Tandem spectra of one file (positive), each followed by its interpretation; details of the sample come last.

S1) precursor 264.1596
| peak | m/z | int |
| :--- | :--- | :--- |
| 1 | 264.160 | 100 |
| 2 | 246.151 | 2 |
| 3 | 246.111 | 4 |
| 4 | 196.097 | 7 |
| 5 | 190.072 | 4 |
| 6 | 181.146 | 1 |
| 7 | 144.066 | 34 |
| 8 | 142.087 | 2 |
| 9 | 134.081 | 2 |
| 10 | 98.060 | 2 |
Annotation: C15H22NO3+; most likely C15H21NO3 as [M+H]+. No structure assigned. It comes off at 1.3 min.
Assigned peaks: 264.160: C15H22NO3+ (precursor); 196.097: C10H14NO3+ (loss of C5H8); 144.066: C6H10NO3+; 142.087: C7H12NO2+; 134.081: C5H12NO3+; 98.060: C5H8NO+

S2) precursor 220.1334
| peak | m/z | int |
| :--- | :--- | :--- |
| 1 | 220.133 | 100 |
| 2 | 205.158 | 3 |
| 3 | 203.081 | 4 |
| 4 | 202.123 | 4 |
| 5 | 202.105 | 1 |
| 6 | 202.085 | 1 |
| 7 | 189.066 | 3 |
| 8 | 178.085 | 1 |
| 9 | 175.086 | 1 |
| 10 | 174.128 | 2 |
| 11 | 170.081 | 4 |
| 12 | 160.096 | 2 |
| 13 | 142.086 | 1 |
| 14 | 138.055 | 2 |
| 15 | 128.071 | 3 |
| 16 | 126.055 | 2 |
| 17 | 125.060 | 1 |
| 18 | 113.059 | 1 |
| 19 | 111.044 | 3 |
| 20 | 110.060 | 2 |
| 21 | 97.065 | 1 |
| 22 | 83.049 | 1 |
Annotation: Ion formula probably C13H18NO2+. It comes off at 1.4 min.
Assigned peaks: 220.133: C13H18NO2+ (precursor); 202.123: C13H16NO+ (loss of H2O); 174.128: C12H16N+ (loss of CH2O2); 142.086: C7H12NO2+ (loss of C6H6); 138.055: C7H8NO2+ (loss of C6H10); 128.071: C6H10NO2+ (loss of C7H8); 126.055: C6H8NO2+ (loss of C7H10); 125.060: C7H9O2+ (loss of C6H9N); 113.059: C6H9O2+; 111.044: C6H7O2+; 110.060: C6H8NO+; 97.065: C6H9O+; 83.049: C5H7O+

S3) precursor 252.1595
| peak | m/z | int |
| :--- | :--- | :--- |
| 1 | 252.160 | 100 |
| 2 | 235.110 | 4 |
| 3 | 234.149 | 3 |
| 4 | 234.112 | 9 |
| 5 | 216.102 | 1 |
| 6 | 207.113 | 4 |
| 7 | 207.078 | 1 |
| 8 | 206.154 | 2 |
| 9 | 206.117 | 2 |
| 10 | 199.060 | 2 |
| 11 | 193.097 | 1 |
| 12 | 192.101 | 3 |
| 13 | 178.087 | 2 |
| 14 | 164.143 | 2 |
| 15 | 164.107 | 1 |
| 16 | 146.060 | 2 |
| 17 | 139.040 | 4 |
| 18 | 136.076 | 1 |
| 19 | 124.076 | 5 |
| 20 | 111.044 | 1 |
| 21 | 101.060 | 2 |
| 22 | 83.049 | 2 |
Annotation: Ion formula probably C14H22NO3+. It comes off at 1.5 min.
Assigned peaks: 252.160: C14H22NO3+ (precursor); 234.149: C14H20NO2+ (loss of H2O); 206.154: C13H20NO+ (loss of CH2O2); 206.117: C12H16NO2+ (loss of C2H6O); 192.101: C11H14NO2+ (loss of C3H8O); 178.087: C10H12NO2+ (loss of C4H10O); 164.143: C11H18N+ (loss of C3H4O3); 164.107: C10H14NO+ (loss of C4H8O2); 139.040: C7H7O3+; 136.076: C8H10NO+; 124.076: C7H10NO+; 111.044: C6H7O2+; 101.060: C5H9O2+; 83.049: C5H7O+

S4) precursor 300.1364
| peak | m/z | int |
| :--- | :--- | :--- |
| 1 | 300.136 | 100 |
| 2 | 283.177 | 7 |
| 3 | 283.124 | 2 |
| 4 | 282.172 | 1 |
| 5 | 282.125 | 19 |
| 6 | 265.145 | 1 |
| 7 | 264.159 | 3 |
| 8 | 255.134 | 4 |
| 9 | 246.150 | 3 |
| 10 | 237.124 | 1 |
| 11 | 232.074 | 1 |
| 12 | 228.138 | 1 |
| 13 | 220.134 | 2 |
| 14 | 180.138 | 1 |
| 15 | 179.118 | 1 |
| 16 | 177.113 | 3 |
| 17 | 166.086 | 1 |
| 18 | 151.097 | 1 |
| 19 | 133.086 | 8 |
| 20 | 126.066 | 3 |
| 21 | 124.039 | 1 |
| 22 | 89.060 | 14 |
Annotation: Neutral losses: H2O to 282.125. Ranked ion formulas (unconfirmed): C14H23NO4P+ (score 0.85, explains 52%); C15H23ClNO3+ (score 0.08, explains 50%). Top candidate: [M+H]+ of C14H22NO4P. If C14H23NO4P+: main product ions: 282.125 C14H21NO3P+, 232.074 C9H15NO4P+, 180.138 C11H18NO+. It comes off at 1.5 min.

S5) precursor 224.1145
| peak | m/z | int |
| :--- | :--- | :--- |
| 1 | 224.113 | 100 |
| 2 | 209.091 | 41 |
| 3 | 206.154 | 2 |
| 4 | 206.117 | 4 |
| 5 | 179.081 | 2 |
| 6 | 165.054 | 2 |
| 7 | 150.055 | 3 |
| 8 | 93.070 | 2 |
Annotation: No annotation. It comes off at 1.5 min.

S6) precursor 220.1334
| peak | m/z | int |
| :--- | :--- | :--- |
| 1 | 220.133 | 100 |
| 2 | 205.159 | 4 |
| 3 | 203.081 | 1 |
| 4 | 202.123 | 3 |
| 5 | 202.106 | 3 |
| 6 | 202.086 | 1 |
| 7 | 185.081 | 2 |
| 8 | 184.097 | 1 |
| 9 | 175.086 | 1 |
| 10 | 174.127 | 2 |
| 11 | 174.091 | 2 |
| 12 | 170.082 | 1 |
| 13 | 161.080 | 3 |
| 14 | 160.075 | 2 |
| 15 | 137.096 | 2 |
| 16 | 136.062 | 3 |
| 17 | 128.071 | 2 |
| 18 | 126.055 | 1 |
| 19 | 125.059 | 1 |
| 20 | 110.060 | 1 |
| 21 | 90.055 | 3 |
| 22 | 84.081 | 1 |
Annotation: C13H18NO2+; most likely C13H17NO2 as [M+H]+. No structure assigned. It comes off at 1.7 min.
Assigned peaks: 220.133: C13H18NO2+ (precursor); 202.123: C13H16NO+ (loss of H2O); 174.127: C12H16N+ (loss of CH2O2); 174.091: C11H12NO+ (loss of C2H6O); 160.075: C10H10NO+ (loss of C3H8O); 137.096: C9H13O+ (loss of C4H5NO); 128.071: C6H10NO2+ (loss of C7H8); 126.055: C6H8NO2+ (loss of C7H10); 125.059: C7H9O2+ (loss of C6H9N); 110.060: C6H8NO+; 90.055: C3H8NO2+; 84.081: C5H10N+

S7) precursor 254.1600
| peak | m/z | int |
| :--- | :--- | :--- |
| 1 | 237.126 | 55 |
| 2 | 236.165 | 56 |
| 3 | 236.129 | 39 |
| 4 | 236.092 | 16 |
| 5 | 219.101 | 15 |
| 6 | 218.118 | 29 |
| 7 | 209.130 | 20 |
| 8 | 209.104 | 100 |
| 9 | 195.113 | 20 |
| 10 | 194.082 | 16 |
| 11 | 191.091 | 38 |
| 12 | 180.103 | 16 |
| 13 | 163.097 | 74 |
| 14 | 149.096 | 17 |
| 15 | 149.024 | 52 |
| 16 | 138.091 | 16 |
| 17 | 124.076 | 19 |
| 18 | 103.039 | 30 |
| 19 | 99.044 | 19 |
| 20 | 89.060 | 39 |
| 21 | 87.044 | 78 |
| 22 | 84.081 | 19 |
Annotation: Ion formula C10H24NO6+; adduct and structure open. This scan alone may not settle the call. It comes off at 1.8 min.

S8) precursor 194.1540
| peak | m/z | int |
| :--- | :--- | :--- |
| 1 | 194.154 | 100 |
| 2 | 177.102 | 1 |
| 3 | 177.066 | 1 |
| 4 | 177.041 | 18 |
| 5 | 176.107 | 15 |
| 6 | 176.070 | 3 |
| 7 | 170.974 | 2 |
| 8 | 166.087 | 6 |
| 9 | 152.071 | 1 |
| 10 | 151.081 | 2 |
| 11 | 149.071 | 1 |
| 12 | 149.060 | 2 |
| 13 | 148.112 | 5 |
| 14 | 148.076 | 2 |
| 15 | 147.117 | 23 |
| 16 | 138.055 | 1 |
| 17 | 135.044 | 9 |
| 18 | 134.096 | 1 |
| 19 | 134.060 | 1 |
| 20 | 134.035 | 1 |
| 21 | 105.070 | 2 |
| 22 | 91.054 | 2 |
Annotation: C12H20NO+; most likely C12H19NO as [M+H]+. No structure assigned. It comes off at 1.8 min.

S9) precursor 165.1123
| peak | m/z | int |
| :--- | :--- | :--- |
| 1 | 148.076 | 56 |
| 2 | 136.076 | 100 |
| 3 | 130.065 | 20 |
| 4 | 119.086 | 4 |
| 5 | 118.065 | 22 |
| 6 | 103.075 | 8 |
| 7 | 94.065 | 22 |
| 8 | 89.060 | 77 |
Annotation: Low-mass fragments fit 118.065 C8H8N+, 103.075 C5H11O2+, 94.065 C6H8N+, 89.060 C4H9O2+. It comes off at 1.8 min.

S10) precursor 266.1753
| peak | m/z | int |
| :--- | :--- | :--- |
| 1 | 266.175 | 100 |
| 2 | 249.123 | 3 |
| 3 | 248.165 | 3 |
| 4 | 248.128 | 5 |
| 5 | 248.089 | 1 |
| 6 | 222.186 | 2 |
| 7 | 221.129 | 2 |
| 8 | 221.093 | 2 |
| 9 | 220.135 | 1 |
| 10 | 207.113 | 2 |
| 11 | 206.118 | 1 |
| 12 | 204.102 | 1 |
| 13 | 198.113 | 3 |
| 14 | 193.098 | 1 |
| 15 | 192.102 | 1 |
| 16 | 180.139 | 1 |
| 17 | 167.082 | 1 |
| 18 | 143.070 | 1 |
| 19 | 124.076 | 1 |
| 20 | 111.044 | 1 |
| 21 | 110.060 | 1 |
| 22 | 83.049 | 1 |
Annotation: Ion formula probably C15H24NO3+. It comes off at 1.9 min.
Assigned peaks: 266.175: C15H24NO3+ (precursor); 248.165: C15H22NO2+ (loss of H2O); 222.186: C14H24NO+ (loss of CO2); 206.118: C12H16NO2+ (loss of C3H8O); 204.102: C12H14NO2+ (loss of C3H10O); 198.113: C10H16NO3+ (loss of C5H8); 192.102: C11H14NO2+ (loss of C4H10O); 180.139: C11H18NO+ (loss of C4H6O2); 143.070: C7H11O3+; 124.076: C7H10NO+; 111.044: C6H7O2+; 110.060: C6H8NO+; 83.049: C5H7O+

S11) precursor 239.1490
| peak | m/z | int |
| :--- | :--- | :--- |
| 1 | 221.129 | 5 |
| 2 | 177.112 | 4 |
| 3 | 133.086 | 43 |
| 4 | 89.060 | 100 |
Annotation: Likely pentaethylene glycol, OCCOCCOCCOCCOCCO (C10H22O6, [M+H]+). It comes off at 1.9 min.
Chance of each structure for C10H22O6 [M+H]+: 0.90 pentaethylene glycol, OCCOCCOCCOCCOCCO; 0.10 other
Assigned peaks: 177.112: C8H17O4+ (loss of C2H6O2); 89.060: C4H9O2+

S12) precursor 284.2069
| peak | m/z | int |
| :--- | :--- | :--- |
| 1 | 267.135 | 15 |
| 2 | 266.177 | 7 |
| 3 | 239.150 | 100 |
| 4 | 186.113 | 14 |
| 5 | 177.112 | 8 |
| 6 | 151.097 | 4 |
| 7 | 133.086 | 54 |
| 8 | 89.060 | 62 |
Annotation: C12H30NO6+; most likely C12H26O6 as [M+NH4]+. No structure assigned. Likely class: Organooxygen compounds. It comes off at 1.9 min.
Chance of each structure for C12H26O6 [M+NH4]+: 0.41 3,6,9,12,15-Pentaoxaheptadecan-1-ol, CCOCCOCCOCCOCCOCCO; 0.59 other
Assigned peaks: 239.150: C10H23O6+ (loss of C2H7N); 186.113: C9H16NO3+ (loss of C3H14O3); 151.097: C6H15O4+; 89.060: C4H9O2+

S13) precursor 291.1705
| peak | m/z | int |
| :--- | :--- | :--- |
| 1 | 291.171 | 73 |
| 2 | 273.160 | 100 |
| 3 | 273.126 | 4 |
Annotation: [M+H]+ of C16H22N2O3; a weak lead is Procaterol, CCC(NC(C)C)C(O)c1ccc(O)c2nc(O)ccc12 or something close to it. It comes off at 1.9 min.
Chance of each structure for C16H22N2O3 [M+H]+: 0.39 Procaterol, CCC(NC(C)C)C(O)c1ccc(O)c2nc(O)ccc12; 0.03 CC1CC23NC4CCN2C(=O)CCC32C(CC(=O)C42)C1O (in silico); 0.58 other
Assigned peaks: 291.171: C16H23N2O3+ (precursor); 273.160: C16H21N2O2+ (loss of H2O)

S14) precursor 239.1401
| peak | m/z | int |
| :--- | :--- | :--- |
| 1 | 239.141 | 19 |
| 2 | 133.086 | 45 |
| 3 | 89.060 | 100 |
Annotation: C12H19N2O3+; most likely C12H18N2O3 as [M+H]+. No structure assigned. It comes off at 2.0 min.
Chance of each structure for C12H18N2O3 [M+H]+: 0.15 Secobarbital, C=CCC1(C(C)CCC)C(O)=NC(=O)N=C1O; 0.85 other

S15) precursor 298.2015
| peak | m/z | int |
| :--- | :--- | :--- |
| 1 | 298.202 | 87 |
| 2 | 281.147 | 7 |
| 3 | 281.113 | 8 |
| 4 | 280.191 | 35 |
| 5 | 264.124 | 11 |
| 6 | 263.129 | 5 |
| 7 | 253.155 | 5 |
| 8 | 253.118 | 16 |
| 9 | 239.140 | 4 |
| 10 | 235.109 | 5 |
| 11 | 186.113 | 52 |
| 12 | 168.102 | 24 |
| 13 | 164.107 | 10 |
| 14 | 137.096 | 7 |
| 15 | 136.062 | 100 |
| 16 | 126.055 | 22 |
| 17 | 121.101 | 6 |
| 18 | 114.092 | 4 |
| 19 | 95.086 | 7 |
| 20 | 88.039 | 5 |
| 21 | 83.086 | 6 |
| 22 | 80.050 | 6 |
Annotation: Ion formula C16H28NO4+; adduct and structure open. It comes off at 2.0 min.
Assigned peaks: 298.202: C16H28NO4+ (precursor); 280.191: C16H26NO3+ (loss of H2O); 186.113: C9H16NO3+; 168.102: C9H14NO2+; 164.107: C10H14NO+; 137.096: C9H13O+; 126.055: C6H8NO2+; 114.092: C6H12NO+; 95.086: C7H11+; 88.039: C3H6NO2+; 83.086: C6H11+; 80.050: C5H6N+

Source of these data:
Source given for the study: Ocean Environmental Samples
Acquired on: Q Exactive
Sample metadata: method: Q Exactive
Dataset: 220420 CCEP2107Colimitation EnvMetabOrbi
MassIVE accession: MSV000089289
